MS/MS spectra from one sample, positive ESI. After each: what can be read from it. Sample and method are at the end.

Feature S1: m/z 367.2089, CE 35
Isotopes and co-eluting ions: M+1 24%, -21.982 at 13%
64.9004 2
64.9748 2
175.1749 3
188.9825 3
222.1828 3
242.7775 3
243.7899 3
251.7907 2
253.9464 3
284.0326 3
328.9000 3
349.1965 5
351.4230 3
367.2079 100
Tentative composition C18H32NaO6+. A better scan would help confirm this. Eluted at 141 s.

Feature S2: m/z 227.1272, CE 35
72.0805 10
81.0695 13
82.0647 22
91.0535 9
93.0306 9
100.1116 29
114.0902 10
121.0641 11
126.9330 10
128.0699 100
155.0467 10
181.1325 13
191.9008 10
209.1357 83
Tentative composition C12H19O4+. A better scan would help confirm this. Much of the strong signal is not assigned to this ion. The spectrum may be mixed. Eluted at 141 s.

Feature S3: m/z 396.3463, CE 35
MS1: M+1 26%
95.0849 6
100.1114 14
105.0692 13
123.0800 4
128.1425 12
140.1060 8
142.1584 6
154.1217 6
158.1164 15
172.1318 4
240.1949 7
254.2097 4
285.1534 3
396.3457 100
Ion C24H46NO3+, likely [M+H]+ of C24H45NO3; structure open. A better scan would help confirm this. Eluted at 141 s.
Ranked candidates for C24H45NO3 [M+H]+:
4-[(hexadecanoylamino)methyl]cyclohexane-1-carboxylic acid, CCCCCCCCCCCCCCCC(=O)NCC1CCC(C(=O)O)CC1, p=19%
something else, p=81%

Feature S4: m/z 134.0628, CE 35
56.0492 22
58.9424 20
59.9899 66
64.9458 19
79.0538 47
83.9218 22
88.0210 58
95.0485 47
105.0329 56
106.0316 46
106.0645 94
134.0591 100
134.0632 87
Precursor loses C2H4 to 106.0316, C2H6O to 88.0210. Tentative composition C5H12NOS+. A better scan would help confirm this. The spectrum may be mixed. Eluted at 142 s.

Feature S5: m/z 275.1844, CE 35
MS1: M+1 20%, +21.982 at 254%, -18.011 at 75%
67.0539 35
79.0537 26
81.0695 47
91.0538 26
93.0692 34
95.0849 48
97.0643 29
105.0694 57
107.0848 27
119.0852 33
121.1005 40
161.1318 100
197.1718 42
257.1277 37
Ion C14H27O5+, likely [M+H]+ of C14H26O5; structure open. Eluted at 142 s.

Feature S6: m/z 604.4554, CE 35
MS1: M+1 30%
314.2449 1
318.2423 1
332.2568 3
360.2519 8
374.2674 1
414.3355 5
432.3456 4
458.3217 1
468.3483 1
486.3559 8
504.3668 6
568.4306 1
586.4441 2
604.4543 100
Precursor loses H2O to 586.4441. Tentative composition C36H62NO6+. This ion alone may not settle the call. Eluted at 144 s.

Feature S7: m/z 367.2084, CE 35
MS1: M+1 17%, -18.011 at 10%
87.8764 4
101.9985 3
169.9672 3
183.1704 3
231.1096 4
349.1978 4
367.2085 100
Precursor loses H2O to 349.1978. Tentative composition C18H32NaO6+. A better scan would help confirm this. Eluted at 144 s.

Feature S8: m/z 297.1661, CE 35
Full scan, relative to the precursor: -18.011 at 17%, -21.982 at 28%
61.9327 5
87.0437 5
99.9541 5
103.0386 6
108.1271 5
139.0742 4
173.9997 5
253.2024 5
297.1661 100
Composition C14H26NaO5+; not identified further. This ion alone may not settle the call. Eluted at 144 s.

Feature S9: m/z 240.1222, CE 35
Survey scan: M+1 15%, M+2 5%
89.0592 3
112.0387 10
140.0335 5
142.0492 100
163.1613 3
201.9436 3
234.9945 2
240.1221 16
[M+H]+ of C12H17NO4; best candidate, uncertain: Dihydroisoflavipucine, Cc1cc2c(c(=O)[nH]1)OC(C(O)CC(C)C)O2. Likely class: Pyridines and derivatives. Eluted at 145 s.
Ranked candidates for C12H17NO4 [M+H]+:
Dihydroisoflavipucine, Cc1cc2c(c(=O)[nH]1)OC(C(O)CC(C)C)O2, p=63%
something else, p=37%

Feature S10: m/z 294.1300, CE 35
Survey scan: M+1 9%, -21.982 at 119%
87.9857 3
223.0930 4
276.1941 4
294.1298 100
Tentative composition C13H21NNaO5+. A better scan would help confirm this. Eluted at 145 s.

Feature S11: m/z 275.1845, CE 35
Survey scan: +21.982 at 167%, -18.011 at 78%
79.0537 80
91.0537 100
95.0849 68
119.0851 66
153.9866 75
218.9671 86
Tentative composition C14H27O5+. Eluted at 145 s.
Ranked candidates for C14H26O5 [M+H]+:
OOCC1(OOCC2(O)CCCCC2)CCCCC1, p=17%
something else, p=83%

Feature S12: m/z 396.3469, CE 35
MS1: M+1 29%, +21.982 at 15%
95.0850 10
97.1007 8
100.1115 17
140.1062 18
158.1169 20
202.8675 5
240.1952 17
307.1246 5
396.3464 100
Ion C24H46NO3+, likely [M+H]+ of C24H45NO3; structure open. Eluted at 145 s.
Ranked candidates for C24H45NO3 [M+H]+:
4-[(hexadecanoylamino)methyl]cyclohexane-1-carboxylic acid, CCCCCCCCCCCCCCCC(=O)NCC1CCC(C(=O)O)CC1, p=20%
something else, p=80%

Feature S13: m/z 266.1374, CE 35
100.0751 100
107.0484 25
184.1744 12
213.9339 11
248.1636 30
Tentative composition C14H20NO4+. The spectrum may be mixed. Eluted at 146 s.

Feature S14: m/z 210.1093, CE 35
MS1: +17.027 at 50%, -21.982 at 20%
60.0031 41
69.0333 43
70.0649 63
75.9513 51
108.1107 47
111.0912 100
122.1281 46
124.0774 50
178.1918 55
Tentative composition C9H17NNaO3+. A better scan would help confirm this. Much of the strong signal is not assigned to this ion. Eluted at 147 s.

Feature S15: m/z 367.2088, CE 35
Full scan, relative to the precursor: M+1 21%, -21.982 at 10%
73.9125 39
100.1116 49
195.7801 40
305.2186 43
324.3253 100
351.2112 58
Tentative composition C18H32NaO6+. A better scan would help confirm this. Much of the strong signal is not assigned to this ion. Eluted at 147 s.

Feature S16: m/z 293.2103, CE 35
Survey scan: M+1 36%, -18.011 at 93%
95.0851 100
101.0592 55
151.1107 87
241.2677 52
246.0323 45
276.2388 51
Tentative composition C18H29O3+. Eluted at 147 s.

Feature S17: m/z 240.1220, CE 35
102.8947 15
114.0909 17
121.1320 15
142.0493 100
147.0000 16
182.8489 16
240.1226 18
Tentative composition C12H18NO4+. Eluted at 148 s.
Ranked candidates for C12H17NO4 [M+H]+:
Dihydroisoflavipucine, Cc1cc2c(c(=O)[nH]1)OC(C(O)CC(C)C)O2, p=49%
something else, p=51%

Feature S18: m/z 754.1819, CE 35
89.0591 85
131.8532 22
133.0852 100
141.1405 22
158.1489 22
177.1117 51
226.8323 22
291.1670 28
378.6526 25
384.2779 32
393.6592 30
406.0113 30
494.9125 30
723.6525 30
No confident match or formula. Eluted at 149 s.

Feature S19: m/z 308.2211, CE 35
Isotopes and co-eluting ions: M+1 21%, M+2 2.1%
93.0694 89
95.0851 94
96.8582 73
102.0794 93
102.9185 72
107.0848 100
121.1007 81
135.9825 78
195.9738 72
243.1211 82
Composition C18H30NO3+; not identified further. Much of the strong signal is not assigned to this ion. Eluted at 149 s.

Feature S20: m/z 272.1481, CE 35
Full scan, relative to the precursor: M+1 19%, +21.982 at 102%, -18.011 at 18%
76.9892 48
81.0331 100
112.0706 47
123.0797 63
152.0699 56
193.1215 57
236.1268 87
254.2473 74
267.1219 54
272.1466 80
Precursor loses 2 H2O to 236.1268. Ion C13H22NO5+, likely [M+H]+ of C13H21NO5; structure open. A better scan would help confirm this. Eluted at 150 s.

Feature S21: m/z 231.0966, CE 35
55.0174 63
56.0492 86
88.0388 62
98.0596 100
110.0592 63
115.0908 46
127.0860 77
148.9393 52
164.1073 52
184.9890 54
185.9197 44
Tentative composition C9H15N2O5+. The spectrum may be mixed. Eluted at 150 s.

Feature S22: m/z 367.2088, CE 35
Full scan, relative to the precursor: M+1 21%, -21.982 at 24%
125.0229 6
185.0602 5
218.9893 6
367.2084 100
Tentative composition C18H32NaO6+. A better scan would help confirm this. Eluted at 150 s.

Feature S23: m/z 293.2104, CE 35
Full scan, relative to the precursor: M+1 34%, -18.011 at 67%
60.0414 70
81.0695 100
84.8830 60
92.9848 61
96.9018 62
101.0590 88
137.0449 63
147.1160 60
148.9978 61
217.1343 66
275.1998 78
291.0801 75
Precursor loses H2O to 275.1998. Tentative composition C18H29O3+. Much of the strong signal is not assigned to this ion. Eluted at 151 s.

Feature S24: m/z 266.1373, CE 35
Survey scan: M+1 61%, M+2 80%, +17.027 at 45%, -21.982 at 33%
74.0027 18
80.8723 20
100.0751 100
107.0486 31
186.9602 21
No confident match or formula. Eluted at 151 s.

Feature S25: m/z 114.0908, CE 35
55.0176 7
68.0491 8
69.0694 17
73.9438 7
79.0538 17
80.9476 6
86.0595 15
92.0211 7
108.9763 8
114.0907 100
Precursor loses C2H4 to 86.0595, H2O + NH3 to 79.0538, CH3NO to 69.0694, C2H6O to 68.0491. Ion C6H12NO+, likely [M+H]+ of C6H11NO; structure open. Eluted at 152 s.
Ranked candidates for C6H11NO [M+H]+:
Caprolactam, OC1=NCCCCC1, p=35%
something else, p=65%

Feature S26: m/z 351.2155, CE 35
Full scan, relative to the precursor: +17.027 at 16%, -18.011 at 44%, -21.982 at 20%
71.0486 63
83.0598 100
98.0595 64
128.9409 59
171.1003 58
Tentative composition C20H31O5+. A better scan would help confirm this. Eluted at 158 s.

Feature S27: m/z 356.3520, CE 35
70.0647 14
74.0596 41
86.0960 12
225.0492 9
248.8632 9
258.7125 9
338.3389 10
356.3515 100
Composition C22H46NO2+; not identified further. A better scan would help confirm this. The spectrum may be mixed. Eluted at 159 s.

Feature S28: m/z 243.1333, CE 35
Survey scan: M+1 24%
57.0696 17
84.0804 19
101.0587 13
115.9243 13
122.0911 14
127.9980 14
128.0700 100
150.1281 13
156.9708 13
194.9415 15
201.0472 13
Tentative composition C11H19N2O4+. Likely class: Carboxylic acids and derivatives. Eluted at 159 s.

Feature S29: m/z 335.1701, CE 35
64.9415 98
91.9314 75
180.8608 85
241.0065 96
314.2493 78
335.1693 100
Tentative composition C16H23N4O4+. A better scan would help confirm this. Much of the strong signal is not assigned to this ion. The spectrum may be mixed. Eluted at 160 s.

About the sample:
MS platform: Obitrap ID-X Tribrid
Sample: method: HILIC, positive ESI, metabolomics; run type: pooled QC; material: Bone
Project: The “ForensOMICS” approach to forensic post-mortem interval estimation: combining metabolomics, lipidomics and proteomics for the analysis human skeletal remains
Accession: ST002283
